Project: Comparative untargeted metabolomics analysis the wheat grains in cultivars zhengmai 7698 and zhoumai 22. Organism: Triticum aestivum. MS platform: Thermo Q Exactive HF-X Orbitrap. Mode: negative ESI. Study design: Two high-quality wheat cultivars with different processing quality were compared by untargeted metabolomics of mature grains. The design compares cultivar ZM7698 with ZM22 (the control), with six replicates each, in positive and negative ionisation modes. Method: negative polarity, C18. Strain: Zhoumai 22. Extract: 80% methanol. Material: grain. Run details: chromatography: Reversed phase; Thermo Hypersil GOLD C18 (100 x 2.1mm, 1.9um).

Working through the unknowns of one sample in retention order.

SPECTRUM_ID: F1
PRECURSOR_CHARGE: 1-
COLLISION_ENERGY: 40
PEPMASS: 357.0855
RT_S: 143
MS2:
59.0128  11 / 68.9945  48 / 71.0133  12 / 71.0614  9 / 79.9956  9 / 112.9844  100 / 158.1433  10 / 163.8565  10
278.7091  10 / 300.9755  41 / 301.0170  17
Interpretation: Tentative composition C19H12F3N2O2-. The spectrum may be mixed.
Assigned peaks: 59.0128 = C2H3O2-; 68.9945 = CF3-; 71.0133 = C3H3O2-; 71.0614 = C3H7N2-; 79.9956 = CF2NO-; 112.9844 = C2F3O2-

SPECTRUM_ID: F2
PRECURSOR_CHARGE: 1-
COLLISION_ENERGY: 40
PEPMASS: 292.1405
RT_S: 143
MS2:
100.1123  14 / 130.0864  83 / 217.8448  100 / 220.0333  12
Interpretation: Tentative composition C12H22NO7-. Much of the strong signal is not assigned to this ion.

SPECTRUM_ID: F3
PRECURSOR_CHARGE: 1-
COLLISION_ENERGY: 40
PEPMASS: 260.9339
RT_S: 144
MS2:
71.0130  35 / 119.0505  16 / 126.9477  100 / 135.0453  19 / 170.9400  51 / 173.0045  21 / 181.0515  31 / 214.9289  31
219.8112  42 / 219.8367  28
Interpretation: Likely inorganic or metal-containing ion. A better scan would help confirm this. The spectrum may be mixed.

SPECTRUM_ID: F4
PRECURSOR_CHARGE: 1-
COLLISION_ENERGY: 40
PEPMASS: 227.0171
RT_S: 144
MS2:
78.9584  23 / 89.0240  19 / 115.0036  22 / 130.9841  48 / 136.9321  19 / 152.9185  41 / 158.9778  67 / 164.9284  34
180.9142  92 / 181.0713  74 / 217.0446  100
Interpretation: Tentative composition C7H8NaO7-. This ion alone may not settle the call. Much of the strong signal is not assigned to this ion. The spectrum may be mixed.

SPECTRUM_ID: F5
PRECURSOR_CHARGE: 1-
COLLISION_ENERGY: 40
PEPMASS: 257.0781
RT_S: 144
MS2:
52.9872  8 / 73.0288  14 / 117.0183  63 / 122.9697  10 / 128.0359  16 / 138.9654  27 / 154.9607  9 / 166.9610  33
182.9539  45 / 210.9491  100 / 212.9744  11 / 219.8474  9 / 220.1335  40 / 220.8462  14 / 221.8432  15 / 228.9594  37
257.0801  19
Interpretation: Likely inorganic or metal-containing ion. A better scan would help confirm this. The spectrum may be mixed.

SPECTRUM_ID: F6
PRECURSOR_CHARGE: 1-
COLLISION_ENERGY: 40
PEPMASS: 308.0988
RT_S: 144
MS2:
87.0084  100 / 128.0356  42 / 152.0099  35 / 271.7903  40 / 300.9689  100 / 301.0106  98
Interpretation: Tentative composition C11H18NO9-. Much of the strong signal is not assigned to this ion.

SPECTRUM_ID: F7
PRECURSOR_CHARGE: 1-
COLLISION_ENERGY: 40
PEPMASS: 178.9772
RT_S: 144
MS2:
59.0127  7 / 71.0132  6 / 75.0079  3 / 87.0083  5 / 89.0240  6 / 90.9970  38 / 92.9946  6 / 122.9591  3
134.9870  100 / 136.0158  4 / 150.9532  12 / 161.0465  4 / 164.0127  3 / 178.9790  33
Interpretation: Losses from the precursor: CO2 to 134.9870.

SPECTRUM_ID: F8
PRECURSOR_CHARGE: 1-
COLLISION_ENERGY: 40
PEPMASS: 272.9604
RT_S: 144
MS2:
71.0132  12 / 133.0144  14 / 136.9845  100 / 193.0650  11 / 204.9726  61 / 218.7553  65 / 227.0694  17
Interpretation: Likely inorganic or metal-containing ion. The spectrum may be mixed.

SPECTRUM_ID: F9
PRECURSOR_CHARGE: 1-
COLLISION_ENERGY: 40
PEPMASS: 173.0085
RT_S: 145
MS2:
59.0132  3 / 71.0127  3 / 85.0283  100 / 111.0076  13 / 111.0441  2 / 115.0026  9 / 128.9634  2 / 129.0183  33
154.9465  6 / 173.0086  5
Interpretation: Likely Aconitic acid, O=C(O)C=C(CC(=O)O)C(=O)O (C6H6O6, [M-H]-). Likely class: Carboxylic acids and derivatives.
Assigned peaks: 85.0283 = C4H5O2- (C2O4 lost); 111.0076 = C5H3O3- (CH2O3 lost); 115.0026 = C4H3O4- (C2H2O2 lost); 129.0183 = C5H5O4- (CO2 lost); 173.0086 = C6H5O6- (precursor)
Possible structures for C6H6O6 [M-H]- (probability): 0.86 Aconitic acid, O=C(O)C=C(CC(=O)O)C(=O)O; 0.14 something else

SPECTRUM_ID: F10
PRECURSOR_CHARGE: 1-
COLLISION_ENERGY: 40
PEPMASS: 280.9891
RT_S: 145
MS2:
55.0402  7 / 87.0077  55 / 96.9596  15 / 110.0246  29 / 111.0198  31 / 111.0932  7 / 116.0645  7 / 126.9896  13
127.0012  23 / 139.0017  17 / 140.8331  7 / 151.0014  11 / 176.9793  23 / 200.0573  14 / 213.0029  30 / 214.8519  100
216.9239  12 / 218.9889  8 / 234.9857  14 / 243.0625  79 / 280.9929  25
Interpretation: Not annotated. The spectrum may be mixed.

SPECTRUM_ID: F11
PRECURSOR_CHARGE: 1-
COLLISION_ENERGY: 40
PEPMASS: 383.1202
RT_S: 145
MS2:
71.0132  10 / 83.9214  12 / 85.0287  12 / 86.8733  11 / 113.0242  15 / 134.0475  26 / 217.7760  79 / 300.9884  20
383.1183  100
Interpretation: Tentative composition C14H23O12-. A better scan would help confirm this. Much of the strong signal is not assigned to this ion.

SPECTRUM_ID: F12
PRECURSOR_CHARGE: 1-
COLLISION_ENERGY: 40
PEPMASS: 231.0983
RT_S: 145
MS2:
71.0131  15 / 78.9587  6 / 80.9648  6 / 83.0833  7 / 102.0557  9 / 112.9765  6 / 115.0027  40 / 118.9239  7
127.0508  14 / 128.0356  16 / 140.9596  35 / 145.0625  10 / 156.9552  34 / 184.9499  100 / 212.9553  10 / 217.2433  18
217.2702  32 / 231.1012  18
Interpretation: No annotation. The spectrum may be mixed.

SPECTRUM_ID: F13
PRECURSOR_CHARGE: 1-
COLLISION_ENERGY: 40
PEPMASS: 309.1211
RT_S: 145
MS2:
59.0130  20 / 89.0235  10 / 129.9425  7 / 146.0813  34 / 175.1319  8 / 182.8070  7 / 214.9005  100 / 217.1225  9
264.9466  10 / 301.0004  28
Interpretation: No confident match or formula.

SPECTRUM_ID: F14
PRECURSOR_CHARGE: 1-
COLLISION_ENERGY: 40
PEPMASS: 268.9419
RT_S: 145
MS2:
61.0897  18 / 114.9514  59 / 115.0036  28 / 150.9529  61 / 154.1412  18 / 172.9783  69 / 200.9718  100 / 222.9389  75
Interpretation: Likely inorganic or metal-containing ion. The spectrum may be mixed.

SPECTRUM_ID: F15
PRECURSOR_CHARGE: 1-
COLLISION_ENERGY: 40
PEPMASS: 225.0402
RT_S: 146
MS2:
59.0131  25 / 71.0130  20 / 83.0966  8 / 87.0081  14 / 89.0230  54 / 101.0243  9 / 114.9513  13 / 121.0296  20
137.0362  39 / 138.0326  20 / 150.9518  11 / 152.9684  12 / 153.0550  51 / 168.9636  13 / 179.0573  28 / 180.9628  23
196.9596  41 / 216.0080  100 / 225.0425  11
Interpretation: Tentative composition C10H9O6-. A better scan would help confirm this. Much of the strong signal is not assigned to this ion. The spectrum may be mixed.

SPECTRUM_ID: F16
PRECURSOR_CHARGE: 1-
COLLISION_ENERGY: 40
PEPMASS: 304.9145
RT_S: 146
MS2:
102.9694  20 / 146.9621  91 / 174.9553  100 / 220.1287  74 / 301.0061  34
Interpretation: Likely inorganic or metal-containing ion.
